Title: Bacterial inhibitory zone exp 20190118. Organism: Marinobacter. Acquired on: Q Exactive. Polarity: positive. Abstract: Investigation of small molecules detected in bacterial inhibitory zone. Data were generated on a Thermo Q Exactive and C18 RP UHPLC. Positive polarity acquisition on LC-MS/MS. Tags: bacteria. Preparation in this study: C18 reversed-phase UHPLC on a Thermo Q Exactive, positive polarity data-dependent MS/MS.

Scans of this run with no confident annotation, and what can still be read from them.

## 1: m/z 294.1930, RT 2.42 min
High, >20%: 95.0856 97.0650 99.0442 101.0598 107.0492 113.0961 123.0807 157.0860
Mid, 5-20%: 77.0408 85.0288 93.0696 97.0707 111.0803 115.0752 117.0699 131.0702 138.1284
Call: By mass alone: 138.1284 C9H16N+, 117.0699 C9H9+, 95.0856 C7H11+, 93.0696 C7H9+, 85.0288 C4H5O2+. Formula: undetermined. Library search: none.

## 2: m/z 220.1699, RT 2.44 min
High, >20%: 107.0492 [C7H7O+] 114.1278 [C7H16N+] 220.1698 [precursor]
Call: Tentatively 2-[[cyclohexyl(methyl)amino]methyl]phenol, CN(Cc1ccccc1O)C1CCCCC1 (C14H21NO, [M+H]+).
Chance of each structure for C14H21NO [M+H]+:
- 2-[[cyclohexyl(methyl)amino]methyl]phenol, CN(Cc1ccccc1O)C1CCCCC1: 60%
- none of these: 40%

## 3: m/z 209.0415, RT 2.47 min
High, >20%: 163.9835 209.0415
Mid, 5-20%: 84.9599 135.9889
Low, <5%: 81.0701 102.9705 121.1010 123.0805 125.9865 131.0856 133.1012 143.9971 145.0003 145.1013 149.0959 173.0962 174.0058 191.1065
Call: Mass differences fit C2H7N to 163.9835. By mass alone: 81.0701 C6H9+. Formula: undetermined. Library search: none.
